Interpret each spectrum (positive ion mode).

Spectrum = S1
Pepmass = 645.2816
645.2814 [1000](C39H42NaO7+ (precursor)) 403.1875 [122]
265.0826 [78](C15H14NaO3+) 404.1928 [32]
266.0830 [11] 589.2112 [9]
421.1897 [7] 403.1325 [7]
405.1885 [6] 419.3256 [6]
643.5901 [5]
Assignment: Likely formula C39H42O7 ([M+Na]+, ion C39H42NaO7+). Another ion of the same compound would help confirm this. Retention time: 664 s.

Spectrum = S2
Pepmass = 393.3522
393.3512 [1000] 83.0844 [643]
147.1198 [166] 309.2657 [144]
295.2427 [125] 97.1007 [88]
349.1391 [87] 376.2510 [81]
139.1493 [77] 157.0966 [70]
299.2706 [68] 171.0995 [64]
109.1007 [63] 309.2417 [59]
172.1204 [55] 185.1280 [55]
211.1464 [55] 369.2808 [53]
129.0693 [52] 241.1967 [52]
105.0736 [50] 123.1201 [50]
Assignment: Formula candidates: C29H45+ 0.63. Assuming C29H45+: peaks explained: 299.2706 C22H35+, 295.2427 C22H31+, 241.1967 C18H25+, 211.1464 C16H19+, 129.0693 C10H9+, 109.1007 C8H13+, 97.1007 C7H13+, 83.0844 C6H11+. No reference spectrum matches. Retention time: 667 s.

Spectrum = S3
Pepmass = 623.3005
381.2059 [1000](C24H29O4+) 623.2990 [626](C39H43O7+ (precursor))
313.1417 [255](C19H21O4+) 382.2093 [253]
325.1428 [231](C20H21O4+) 257.0831 [229]
245.0802 [136](C14H13O4+) 555.2337 [131](C34H35O7+ (loss of C5H8))
339.1584 [126](C21H23O4+) 314.1471 [112]
283.0955 [70](C17H15O4+) 353.2073 [60](C23H29O3+)
556.2427 [60] 215.0328 [51](C12H7O4+)
243.1027 [48](C15H15O3+) 269.0777 [43]
382.1465 [40] 201.0572 [38]
246.0785 [38] 253.0875 [38]
557.2610 [36] 311.1638 [36]
Assignment: Likely formula C39H42O7 ([M+H]+, ion C39H43O7+). Retention time: 667 s.

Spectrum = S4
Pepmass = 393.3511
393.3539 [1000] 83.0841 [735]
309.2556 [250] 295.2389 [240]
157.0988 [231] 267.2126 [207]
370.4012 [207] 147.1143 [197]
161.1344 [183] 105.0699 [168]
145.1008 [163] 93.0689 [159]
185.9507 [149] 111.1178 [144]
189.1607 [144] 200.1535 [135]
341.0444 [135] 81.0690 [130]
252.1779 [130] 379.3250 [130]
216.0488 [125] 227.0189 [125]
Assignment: Best ion formula, uncertain: C29H45+. Retention time: 668 s.

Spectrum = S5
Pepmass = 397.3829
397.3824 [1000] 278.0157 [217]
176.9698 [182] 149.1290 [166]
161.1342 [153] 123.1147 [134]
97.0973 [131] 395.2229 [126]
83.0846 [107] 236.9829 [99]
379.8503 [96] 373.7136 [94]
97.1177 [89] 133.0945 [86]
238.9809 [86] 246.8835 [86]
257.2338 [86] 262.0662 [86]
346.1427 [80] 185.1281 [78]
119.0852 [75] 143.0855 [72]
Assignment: Best ion formula, uncertain: C29H49+. A better scan would help confirm this. Much of the strong signal is not assigned to this ion. Retention time: 670 s.

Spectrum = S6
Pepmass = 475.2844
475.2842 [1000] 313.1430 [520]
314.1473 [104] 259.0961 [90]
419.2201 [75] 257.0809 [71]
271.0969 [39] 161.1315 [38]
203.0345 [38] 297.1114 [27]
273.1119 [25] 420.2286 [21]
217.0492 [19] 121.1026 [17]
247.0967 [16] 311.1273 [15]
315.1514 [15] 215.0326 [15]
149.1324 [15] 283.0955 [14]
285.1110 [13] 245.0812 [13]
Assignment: Losses from the precursor: C4H8 to 419.2201. Formula candidates: C23H43N2O6S+ 0.12. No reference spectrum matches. Retention time: 674 s.

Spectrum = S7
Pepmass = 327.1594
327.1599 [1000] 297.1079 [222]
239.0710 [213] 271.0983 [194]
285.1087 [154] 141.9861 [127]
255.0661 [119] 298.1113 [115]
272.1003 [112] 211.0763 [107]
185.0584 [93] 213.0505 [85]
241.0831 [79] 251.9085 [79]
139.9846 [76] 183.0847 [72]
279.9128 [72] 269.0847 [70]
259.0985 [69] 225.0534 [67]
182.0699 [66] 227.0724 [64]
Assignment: Ion formula C20H23O4+; adduct and structure open. Retention time: 675 s.

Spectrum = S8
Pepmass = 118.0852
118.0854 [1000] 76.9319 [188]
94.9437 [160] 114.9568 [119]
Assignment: Ion formula C5H12NO2+; adduct and structure open. A better scan would help confirm this. Retention time: 675 s.

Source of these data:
Source: Citrus sinensis
Instrument: maXis 4G
Preparation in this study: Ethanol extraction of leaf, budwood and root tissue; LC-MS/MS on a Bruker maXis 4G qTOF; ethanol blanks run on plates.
Health: Sick
Material: Roots
Extract: ethanol
Setting: orchard grove
Genotype: rootstock Swingle
Strain: Hamlin scion
Disease rating: 5
Data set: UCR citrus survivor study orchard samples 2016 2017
